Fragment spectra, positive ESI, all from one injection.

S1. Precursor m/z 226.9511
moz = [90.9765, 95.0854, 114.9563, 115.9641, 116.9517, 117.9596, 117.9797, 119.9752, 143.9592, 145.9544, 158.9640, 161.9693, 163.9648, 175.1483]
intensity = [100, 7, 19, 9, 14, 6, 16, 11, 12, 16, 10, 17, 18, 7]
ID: Likely inorganic or metal-containing ion. Confidence 0.80. tR 7.5 min.

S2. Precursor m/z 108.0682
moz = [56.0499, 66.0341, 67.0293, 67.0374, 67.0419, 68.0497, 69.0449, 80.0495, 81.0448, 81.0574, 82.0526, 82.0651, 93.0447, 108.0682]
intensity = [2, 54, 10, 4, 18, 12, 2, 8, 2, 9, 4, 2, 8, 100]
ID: Mass differences fit HCN to 81.0574. Fragments with one fitting formula: 93.0447 C5H5N2+, 80.0495 C5H6N+, 68.0497 C4H6N+, 67.0293 C3H3N2+, 66.0341 C4H4N+. tR 7.5 min.

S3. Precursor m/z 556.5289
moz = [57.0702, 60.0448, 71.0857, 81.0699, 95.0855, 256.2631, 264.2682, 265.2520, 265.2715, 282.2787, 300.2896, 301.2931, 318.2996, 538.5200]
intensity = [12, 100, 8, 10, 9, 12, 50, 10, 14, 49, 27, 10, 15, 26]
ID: Likely the lipid Cer 34:0;O3 (C34H69NO4, [M+H]+). Confidence 0.71. tR 7.6 min.
Peak formulas, by exact mass: 57.0702 C4H9+; 60.0448 C2H6NO+; 71.0857 C5H11+; 81.0699 C6H9+; 95.0855 C7H11+; 256.2631 C16H34NO+; 264.2682 C18H34N+; 265.2520 C18H33O+; 282.2787 C18H36NO+; 300.2896 C18H38NO2+; 318.2996 C18H40NO3+; 538.5200 C34H68NO3+

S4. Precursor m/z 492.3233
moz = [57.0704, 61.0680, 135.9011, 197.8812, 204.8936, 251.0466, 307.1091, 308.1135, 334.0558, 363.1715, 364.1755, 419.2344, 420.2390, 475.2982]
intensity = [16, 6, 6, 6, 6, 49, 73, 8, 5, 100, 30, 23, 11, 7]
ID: Tentatively bis(2,4-ditert-butylphenyl) hydrogen phosphate, CC(C)(C)c1ccc(OP(=O)(O)Oc2ccc(C(C)(C)C)cc2C(C)(C)C)c(C(C)(C)C)c1 (C28H43O4P, [M+NH4]+). Class: Organic phosphoric acids and derivatives. Confidence 0.63. tR 7.6 min.
Peak formulas, by exact mass: 57.0704 C4H9+; 251.0466 C12H12O4P+; 307.1091 C16H20O4P+; 363.1715 C20H28O4P+; 419.2344 C24H36O4P+; 475.2982 C28H44O4P+
Possible structures for C28H43O4P [M+NH4]+ (probability): bis(2,4-ditert-butylphenyl) hydrogen phosphate, CC(C)(C)c1ccc(OP(=O)(O)Oc2ccc(C(C)(C)C)cc2C(C)(C)C)c(C(C)(C)C)c1 0.63; bis(2,6-ditert-butylphenyl) hydrogen phosphate, CC(C)(C)c1cccc(C(C)(C)C)c1OP(=O)(O)Oc1c(C(C)(C)C)cccc1C(C)(C)C 0.04; bis(3,5-ditert-butylphenyl) hydrogen phosphate, CC(C)(C)c1cc(OP(=O)(O)Oc2cc(C(C)(C)C)cc(C(C)(C)C)c2)cc(C(C)(C)C)c1 0.03; other 0.30

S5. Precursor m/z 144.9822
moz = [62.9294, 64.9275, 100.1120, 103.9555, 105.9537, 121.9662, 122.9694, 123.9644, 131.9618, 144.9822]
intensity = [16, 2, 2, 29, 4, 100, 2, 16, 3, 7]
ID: Likely inorganic or metal-containing ion. Confidence 0.80. tR 7.6 min.

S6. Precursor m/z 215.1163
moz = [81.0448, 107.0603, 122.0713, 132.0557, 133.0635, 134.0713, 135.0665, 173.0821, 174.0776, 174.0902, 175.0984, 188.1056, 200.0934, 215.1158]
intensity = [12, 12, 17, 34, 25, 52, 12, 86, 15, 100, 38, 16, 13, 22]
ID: Mass differences fit HCN to 188.1056. Fragments with one fitting formula: 174.0776 C8H8N5+, 173.0821 C9H9N4+, 107.0603 C6H7N2+, 81.0448 C4H5N2+. tR 7.7 min.

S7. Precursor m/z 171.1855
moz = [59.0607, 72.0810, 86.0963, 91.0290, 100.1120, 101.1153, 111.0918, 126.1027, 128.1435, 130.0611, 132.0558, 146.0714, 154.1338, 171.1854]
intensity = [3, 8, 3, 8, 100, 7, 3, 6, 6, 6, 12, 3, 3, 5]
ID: Likely formula C10H22N2 ([M+H]+, ion C10H23N2+). Confidence 0.80. tR 7.7 min.
Peak formulas, by exact mass: 72.0810 C4H10N+; 100.1120 C6H14N+; 128.1435 C8H18N+; 171.1854 C10H23N2+ (precursor)

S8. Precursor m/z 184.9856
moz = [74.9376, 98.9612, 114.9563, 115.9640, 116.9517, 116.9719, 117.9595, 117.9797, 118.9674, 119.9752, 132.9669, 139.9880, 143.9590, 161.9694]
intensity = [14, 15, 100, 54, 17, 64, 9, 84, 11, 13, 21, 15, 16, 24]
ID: Likely inorganic or metal-containing ion. Confidence 0.80. tR 7.7 min.

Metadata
Organism: Mus sp.
Instrument: Q Exactive
Preparation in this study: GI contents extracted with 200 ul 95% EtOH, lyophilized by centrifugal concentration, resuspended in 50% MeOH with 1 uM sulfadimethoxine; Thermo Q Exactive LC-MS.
Material: large intestine lumen contents
Project: Mice GI lumen contents
